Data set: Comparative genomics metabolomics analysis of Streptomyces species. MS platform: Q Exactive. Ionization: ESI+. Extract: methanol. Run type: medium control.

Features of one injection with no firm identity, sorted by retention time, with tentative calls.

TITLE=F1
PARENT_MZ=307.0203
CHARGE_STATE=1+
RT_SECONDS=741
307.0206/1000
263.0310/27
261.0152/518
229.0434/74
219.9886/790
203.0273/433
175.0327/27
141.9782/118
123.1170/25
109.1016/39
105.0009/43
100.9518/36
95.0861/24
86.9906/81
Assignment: [M+H]+ of C13H10N2O3S2; best candidate, uncertain: O=C(O)C1CSC(c2csc(-c3ccccc3O)n2)=N1. Likely class: Carboxylic acids and derivatives. Confidence 0.53.
Ranked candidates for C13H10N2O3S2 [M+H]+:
  O=C(O)C1CSC(c2csc(-c3ccccc3O)n2)=N1: 0.53
  C=COc1ccc2nc(C3=NC(C(=O)O)CS3)sc2c1: 0.06
  O=C(O)C1CSC(C=Cc2nc3ccc(O)cc3s2)=N1: 0.03
  none of these: 0.38
Fragment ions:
  86.9906 C3H3OS+
  100.9518 C3HS2+
  105.0009 C3H5O2S+
  141.9782 C5H4NS2+
  203.0273 C10H7N2OS+
  219.9886 C10H6NOS2+ loss of C3H5NO2
  229.0434 C12H9N2OS+ loss of CH2O2S
  261.0152 C12H9N2OS2+ loss of CH2O2
  307.0206 precursor

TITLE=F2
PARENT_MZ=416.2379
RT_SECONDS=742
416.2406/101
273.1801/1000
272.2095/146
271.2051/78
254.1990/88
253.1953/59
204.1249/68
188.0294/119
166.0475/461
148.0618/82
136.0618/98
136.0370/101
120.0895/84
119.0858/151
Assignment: Fragments with one fitting formula: 148.0618 C6H6N5+, 136.0618 C5H6N5+, 119.0858 C9H11+. Formula: undetermined. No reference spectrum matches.

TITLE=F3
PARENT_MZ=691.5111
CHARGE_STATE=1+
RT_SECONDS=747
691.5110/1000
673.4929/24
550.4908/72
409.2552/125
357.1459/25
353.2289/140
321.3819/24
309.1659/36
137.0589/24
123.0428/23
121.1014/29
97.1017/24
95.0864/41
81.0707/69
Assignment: Fragments with one fitting formula: 121.1014 C9H13+, 97.1017 C7H13+. Formula: undetermined. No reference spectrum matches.

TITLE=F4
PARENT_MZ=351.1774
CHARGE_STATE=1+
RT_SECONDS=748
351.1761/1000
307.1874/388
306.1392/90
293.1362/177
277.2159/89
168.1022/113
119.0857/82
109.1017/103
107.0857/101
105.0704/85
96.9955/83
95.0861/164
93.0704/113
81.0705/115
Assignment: Mass differences fit CO2 to 307.1874. Tentative formulas, best first: C15H31N2O3S2+, score 0.56. Top candidate: [M+H]+ of C15H30N2O3S2. If C15H31N2O3S2+: main product ions: 307.1874 C14H31N2OS2+, 293.1362 C12H25N2O2S2+, 168.1022 C9H14NO2+, 119.0857 C9H11+, 109.1017 C8H13+, 107.0857 C8H11+, 105.0704 C8H9+, 96.9955 CH5O3S+, 95.0861 C7H11+, 93.0704 C7H9+, 81.0705 C6H9+. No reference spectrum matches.

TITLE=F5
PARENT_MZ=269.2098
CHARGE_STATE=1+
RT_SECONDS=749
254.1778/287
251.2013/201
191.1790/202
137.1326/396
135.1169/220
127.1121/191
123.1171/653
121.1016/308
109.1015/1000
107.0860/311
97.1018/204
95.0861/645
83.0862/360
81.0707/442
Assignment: Fragments with one fitting formula: 137.1326 C10H17+, 135.1169 C10H15+, 127.1121 C8H15O+, 123.1171 C9H15+, 121.1016 C9H13+, 109.1015 C8H13+, 107.0860 C8H11+, 97.1018 C7H13+, 95.0861 C7H11+. Formula: undetermined. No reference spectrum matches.

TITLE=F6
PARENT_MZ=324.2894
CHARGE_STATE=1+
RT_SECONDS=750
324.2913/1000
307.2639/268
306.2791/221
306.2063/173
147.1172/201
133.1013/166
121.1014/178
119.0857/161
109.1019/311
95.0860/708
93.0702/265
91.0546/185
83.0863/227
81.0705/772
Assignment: Ion C20H38NO2+, likely [M+H]+ of C20H37NO2; structure open. Confidence 0.94.
Fragment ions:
  81.0705 C6H9+
  83.0863 C6H11+
  91.0546 C7H7+
  93.0702 C7H9+
  95.0860 C7H11+
  109.1019 C8H13+
  119.0857 C9H11+
  121.1014 C9H13+
  133.1013 C10H13+
  147.1172 C11H15+
  306.2791 C20H36NO+ loss of H2O
  307.2639 C20H35O2+ loss of NH3
  324.2913 precursor

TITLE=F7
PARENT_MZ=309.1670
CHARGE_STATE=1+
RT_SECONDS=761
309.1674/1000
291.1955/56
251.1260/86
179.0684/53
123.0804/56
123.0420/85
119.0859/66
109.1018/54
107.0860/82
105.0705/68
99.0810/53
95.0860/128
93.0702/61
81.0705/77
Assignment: Tentative composition C15H26NaO5+. This spectrum alone may not be enough to confirm it. Confidence 0.73.
Fragment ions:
  81.0705 C6H9+
  93.0702 C7H9+
  95.0860 C7H11+
  99.0810 C6H11O+
  105.0705 C8H9+
  107.0860 C8H11+
  109.1018 C8H13+
  119.0859 C9H11+
  123.0420 C5H8NaO2+
  123.0804 C8H11O+
  179.0684 C8H12NaO3+
  251.1260 C12H20NaO4+ loss of C3H6O
  309.1674 precursor

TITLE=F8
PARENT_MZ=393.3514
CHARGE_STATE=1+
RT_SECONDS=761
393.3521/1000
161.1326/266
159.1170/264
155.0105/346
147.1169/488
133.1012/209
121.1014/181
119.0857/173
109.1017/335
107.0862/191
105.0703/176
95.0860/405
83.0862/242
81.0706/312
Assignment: Tentative composition C29H45+. Confidence 0.69.
Fragment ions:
  81.0706 C6H9+
  83.0862 C6H11+
  95.0860 C7H11+
  105.0703 C8H9+
  107.0862 C8H11+
  109.1017 C8H13+
  119.0857 C9H11+
  121.1014 C9H13+
  133.1012 C10H13+
  147.1169 C11H15+
  159.1170 C12H15+
  161.1326 C12H17+
  393.3521 precursor

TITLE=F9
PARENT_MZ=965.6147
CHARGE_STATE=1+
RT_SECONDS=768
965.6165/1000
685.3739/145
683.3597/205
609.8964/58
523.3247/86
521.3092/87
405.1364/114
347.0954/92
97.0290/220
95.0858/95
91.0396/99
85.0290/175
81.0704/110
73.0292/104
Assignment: Fragments with one fitting formula: 97.0290 C5H5O2+, 95.0858 C7H11+, 85.0290 C4H5O2+, 81.0704 C6H9+. Formula: undetermined. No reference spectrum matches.

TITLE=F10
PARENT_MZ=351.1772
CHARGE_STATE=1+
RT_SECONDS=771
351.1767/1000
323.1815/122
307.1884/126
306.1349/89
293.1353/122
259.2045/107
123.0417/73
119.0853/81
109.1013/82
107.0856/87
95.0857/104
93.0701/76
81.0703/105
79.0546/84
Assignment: Mass differences fit CO2 to 307.1884. Fragments with one fitting formula: 119.0853 C9H11+, 109.1013 C8H13+, 107.0856 C8H11+, 95.0857 C7H11+, 93.0701 C7H9+, 81.0703 C6H9+, 79.0546 C6H7+. Formula: undetermined. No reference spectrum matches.

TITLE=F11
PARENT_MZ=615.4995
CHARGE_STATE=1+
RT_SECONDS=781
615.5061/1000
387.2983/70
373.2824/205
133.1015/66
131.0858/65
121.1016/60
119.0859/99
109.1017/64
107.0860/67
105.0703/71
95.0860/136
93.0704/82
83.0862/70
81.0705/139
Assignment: Fragments with one fitting formula: 133.1015 C10H13+, 131.0858 C10H11+, 121.1016 C9H13+, 119.0859 C9H11+, 109.1017 C8H13+, 107.0860 C8H11+, 105.0703 C8H9+, 95.0860 C7H11+, 93.0704 C7H9+. Formula: undetermined. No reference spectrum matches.

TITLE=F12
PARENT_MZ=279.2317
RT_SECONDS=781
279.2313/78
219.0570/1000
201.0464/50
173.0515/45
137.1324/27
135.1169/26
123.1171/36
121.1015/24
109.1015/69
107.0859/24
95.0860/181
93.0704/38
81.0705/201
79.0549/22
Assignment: The ion is C18H31O2+.

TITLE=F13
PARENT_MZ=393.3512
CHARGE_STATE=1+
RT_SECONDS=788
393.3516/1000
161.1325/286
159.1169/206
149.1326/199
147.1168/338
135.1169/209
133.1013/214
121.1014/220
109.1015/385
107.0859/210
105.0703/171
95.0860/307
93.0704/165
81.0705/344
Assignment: Tentative composition C29H45+. Confidence 0.86.
Fragment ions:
  81.0705 C6H9+
  93.0704 C7H9+
  95.0860 C7H11+
  105.0703 C8H9+
  107.0859 C8H11+
  109.1015 C8H13+
  121.1014 C9H13+
  133.1013 C10H13+
  135.1169 C10H15+
  147.1168 C11H15+
  149.1326 C11H17+
  159.1169 C12H15+
  161.1325 C12H17+
  393.3516 precursor

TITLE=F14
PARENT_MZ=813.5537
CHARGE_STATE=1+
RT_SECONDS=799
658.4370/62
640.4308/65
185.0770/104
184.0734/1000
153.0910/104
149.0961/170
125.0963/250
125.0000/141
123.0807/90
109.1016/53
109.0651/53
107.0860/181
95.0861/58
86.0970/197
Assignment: Fragments with one fitting formula: 149.0961 C10H13O+, 125.0963 C8H13O+, 123.0807 C8H11O+, 109.1016 C8H13+, 109.0651 C7H9O+, 107.0860 C8H11+, 95.0861 C7H11+, 86.0970 C5H12N+. Formula: undetermined. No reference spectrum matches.

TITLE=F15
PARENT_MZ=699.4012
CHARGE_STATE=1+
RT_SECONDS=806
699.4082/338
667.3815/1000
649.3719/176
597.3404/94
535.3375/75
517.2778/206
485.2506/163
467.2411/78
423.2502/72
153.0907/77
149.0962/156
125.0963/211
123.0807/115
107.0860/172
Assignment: Fragments with one fitting formula: 149.0962 C10H13O+, 125.0963 C8H13O+, 123.0807 C8H11O+, 107.0860 C8H11+. Formula: undetermined. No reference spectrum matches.
